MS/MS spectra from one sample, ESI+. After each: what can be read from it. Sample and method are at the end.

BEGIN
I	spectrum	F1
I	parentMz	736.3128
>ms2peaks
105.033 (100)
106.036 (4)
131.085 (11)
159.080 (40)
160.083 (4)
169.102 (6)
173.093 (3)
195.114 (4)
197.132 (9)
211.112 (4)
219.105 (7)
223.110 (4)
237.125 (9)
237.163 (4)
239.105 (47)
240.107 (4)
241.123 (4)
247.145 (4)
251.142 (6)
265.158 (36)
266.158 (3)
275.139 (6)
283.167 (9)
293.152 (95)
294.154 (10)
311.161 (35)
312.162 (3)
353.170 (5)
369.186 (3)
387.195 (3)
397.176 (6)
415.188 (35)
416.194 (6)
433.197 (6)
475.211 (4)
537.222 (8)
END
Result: Likely formula C43H42O10 ([M+NH4]+, ion C43H46NO10+). Likely class: Prenol lipids. tR 11.6 min.
Peak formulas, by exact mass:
105.033: C7H5O+
131.085: C10H11+
159.080: C11H11O+
169.102: C13H13+
197.132: C15H17+
211.112: C15H15O+
239.105: C16H15O2+
251.142: C18H19O+
265.158: C19H21O+
283.167: C19H23O2+
293.152: C20H21O2+
415.188: C27H27O4+
416.194: C19H30NO9+
433.197: C34H25+

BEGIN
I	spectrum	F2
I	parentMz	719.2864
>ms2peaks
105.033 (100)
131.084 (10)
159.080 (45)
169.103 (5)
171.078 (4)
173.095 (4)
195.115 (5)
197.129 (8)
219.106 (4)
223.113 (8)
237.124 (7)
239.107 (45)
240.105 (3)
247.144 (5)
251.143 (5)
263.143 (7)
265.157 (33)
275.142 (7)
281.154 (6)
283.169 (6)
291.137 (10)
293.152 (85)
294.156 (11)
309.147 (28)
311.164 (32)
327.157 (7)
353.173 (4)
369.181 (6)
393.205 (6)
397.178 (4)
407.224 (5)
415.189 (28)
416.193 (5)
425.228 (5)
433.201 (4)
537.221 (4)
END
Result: Best ion formula, uncertain: C43H43O10+. tR 11.7 min.
Peak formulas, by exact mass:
105.033: C7H5O+
159.080: C11H11O+
173.095: C12H13O+
223.113: C16H15O+
239.107: C16H15O2+
251.143: C18H19O+
263.143: C19H19O+
265.157: C19H21O+
275.142: C20H19O+
281.154: C19H21O2+
283.169: C19H23O2+
291.137: C20H19O2+
293.152: C20H21O2+
309.147: C20H21O3+
311.164: C20H23O3+
327.157: C20H23O4+
393.205: C25H29O4+
397.178: C27H25O3+
415.189: C27H27O4+
425.228: C33H29+

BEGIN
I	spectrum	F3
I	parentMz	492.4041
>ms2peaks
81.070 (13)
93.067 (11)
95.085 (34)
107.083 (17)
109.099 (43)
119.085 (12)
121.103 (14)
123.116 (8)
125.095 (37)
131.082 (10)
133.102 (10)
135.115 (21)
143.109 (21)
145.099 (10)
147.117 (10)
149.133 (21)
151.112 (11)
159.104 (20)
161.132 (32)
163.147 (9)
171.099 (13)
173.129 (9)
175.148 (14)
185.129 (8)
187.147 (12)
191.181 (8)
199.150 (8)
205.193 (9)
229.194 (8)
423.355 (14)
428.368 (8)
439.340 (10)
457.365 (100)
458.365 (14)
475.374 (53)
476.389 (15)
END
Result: Best ion formula, uncertain: C30H54NO4+. tR 11.7 min.
Peak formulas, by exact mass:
81.070: C6H9+
95.085: C7H11+
119.085: C9H11+
123.116: C9H15+
125.095: C8H13O+
133.102: C10H13+
147.117: C11H15+
149.133: C11H17+
151.112: C10H15O+
159.104: C11H13N+•
161.132: C12H17+
175.148: C13H19+
187.147: C14H19+
191.181: C14H23+
229.194: C17H25+
457.365: C30H49O3+ (H2O + NH3 lost)
458.365: C29H48NO3+ (CH6O lost)
476.389: C30H52O4+•

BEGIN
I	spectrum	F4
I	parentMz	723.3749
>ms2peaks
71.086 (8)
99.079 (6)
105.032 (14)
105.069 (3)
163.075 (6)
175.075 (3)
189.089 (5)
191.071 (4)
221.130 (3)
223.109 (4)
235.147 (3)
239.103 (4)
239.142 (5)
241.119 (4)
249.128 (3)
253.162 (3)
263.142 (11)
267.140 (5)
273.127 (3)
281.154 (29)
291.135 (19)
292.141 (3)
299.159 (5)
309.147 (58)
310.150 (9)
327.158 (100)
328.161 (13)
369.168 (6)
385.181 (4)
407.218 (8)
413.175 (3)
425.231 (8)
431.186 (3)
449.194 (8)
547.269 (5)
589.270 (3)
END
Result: Best ion formula, uncertain: C41H55O11+. Another ion of the same compound would help confirm this. tR 11.8 min.
Peak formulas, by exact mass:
71.086: C5H11+
163.075: C10H11O2+
239.142: C17H19O+
263.142: C19H19O+
281.154: C19H21O2+
309.147: C20H21O3+
327.158: C20H23O4+
369.168: C22H25O5+
385.181: C26H25O3+
425.231: C26H33O5+
449.194: C27H29O6+
547.269: C33H39O7+

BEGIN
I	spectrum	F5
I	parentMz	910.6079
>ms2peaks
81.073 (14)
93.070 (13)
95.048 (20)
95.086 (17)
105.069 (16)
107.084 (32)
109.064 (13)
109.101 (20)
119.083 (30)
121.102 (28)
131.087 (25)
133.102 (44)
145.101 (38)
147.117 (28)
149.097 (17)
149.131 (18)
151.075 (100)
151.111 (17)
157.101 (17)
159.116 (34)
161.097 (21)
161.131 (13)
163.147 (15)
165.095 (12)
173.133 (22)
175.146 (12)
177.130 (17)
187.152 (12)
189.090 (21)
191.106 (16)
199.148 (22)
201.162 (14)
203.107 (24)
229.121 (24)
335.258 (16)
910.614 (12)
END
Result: Small ions: 173.133 C13H17+, 157.101 C12H13+, 147.117 C11H15+, 145.101 C11H13+, 133.102 C10H13+, 131.087 C10H11+, 121.102 C9H13+, 109.101 C8H13+, 95.086 C7H11+, 93.070 C7H9+. tR 11.8 min.

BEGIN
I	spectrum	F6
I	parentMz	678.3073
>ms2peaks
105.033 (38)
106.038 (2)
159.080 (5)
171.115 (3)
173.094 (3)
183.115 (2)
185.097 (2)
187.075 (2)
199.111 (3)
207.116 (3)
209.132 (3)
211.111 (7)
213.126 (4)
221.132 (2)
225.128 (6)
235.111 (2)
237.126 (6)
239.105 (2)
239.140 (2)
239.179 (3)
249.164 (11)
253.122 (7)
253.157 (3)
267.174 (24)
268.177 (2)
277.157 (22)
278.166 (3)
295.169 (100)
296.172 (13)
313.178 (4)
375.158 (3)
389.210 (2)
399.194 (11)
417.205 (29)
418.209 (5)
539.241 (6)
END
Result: Tentative formulas, best first: C41H44NO8+ 0.10. tR 11.9 min.

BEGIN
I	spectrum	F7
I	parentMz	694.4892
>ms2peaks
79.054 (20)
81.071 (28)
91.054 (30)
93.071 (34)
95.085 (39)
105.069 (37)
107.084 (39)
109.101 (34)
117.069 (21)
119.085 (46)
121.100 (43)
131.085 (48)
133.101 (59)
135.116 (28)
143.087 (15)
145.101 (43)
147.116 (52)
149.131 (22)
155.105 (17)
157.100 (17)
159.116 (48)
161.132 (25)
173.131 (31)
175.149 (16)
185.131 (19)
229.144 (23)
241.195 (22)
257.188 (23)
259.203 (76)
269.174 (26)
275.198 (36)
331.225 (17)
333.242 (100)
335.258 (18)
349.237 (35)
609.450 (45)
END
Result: Small ions: 145.101 C11H13+, 143.087 C11H11+, 133.101 C10H13+, 131.085 C10H11+, 95.085 C7H11+, 93.071 C7H9+, 91.054 C7H7+, 81.071 C6H9+, 79.054 C6H7+. tR 11.9 min.

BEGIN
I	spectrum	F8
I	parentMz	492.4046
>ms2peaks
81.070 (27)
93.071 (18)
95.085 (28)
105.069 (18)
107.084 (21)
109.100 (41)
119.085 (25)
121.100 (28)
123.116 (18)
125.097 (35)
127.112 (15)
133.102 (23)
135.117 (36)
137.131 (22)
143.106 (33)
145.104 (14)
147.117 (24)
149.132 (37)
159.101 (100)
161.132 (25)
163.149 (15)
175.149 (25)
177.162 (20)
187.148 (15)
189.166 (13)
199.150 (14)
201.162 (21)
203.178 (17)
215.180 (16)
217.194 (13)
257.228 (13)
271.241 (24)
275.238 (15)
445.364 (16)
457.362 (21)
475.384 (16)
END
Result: Likely formula C30H50O4 ([M+NH4]+, ion C30H54NO4+). tR 11.9 min.
Peak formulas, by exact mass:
81.070: C6H9+
95.085: C7H11+
105.069: C8H9+
107.084: C8H11+
109.100: C8H13+
119.085: C9H11+
121.100: C9H13+
123.116: C9H15+
125.097: C8H13O+
127.112: C8H15O+
133.102: C10H13+
135.117: C10H15+
143.106: C8H15O2+
147.117: C11H15+
149.132: C11H17+
159.101: C8H15O3+
161.132: C12H17+
163.149: C12H19+
175.149: C13H19+
177.162: C13H21+
187.148: C14H19+
201.162: C15H21+
203.178: C15H23+
215.180: C16H23+
217.194: C16H25+
257.228: C19H29+
271.241: C20H31+
275.238: C19H31O+
445.364: C29H49O3+ (CH5NO lost)

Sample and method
Organism: Euphorbia cyparissias
MS platform: Maxis II q-TOF
Preparation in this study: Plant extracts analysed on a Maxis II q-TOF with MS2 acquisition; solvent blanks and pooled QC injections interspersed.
Dataset: Various plant parts
